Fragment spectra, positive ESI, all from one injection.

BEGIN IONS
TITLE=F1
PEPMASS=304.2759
91.0511 8
97.0127 13
108.0869 8
112.9920 7
122.1052 9
138.1297 11
144.0564 5
147.1749 4
149.0111 10
150.9294 5
154.0100 8
156.1761 17
157.1736 9
158.1876 8
173.1290 8
201.0655 7
207.0974 9
221.0364 10
225.0683 7
239.2823 5
242.7543 4
268.2976 100 C18H38N+ loss of HCl
269.3023 14
302.3055 7
304.2747 27 precursor
END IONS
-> Tentative composition C18H39ClN+. (p = 0.64). Observed at 385 s.

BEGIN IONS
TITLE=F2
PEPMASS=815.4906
115.8391 8
142.0637 11
151.0807 10
176.1420 9
220.1888 10
251.7627 11
293.1746 9 C17H25O4+
318.1729 9
326.2050 12
354.0671 10
367.1433 9
414.1906 13
418.1854 8
419.2369 100
419.3023 12 C22H43O7+
420.1716 9
420.2420 40
421.2358 12
423.2375 12
425.0840 8
425.2479 8
451.1542 8 C20H28NaO10+
455.3400 8
462.0329 8
483.0379 8
505.1799 9
543.1733 11
544.1560 12
562.2175 11
565.2052 9
662.2730 9
686.9998 8
692.0738 9
753.0098 10
793.1069 8
805.7366 8
END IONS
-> Tentative composition C44H72NaO12+. (p = 0.79). Observed at 354 s.

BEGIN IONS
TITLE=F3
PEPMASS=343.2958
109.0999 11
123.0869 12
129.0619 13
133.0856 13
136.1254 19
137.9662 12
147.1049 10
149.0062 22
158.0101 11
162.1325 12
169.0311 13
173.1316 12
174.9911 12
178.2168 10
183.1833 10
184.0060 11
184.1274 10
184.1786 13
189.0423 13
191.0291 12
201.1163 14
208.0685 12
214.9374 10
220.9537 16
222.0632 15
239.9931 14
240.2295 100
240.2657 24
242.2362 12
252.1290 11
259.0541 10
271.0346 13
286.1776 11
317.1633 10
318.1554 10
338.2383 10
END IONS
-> Tentative composition C19H39N2O3+. Much of the strong signal is not assigned to this ion. Observed at 328 s.

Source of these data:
Source: Staphylococcus aureus
Mass spectrometer: maXis
Preparation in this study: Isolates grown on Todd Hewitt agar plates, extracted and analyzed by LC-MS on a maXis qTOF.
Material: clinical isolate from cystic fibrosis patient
Medium: Todd Hewitt agar
Title: CF Strains Todd Hewitt Agar
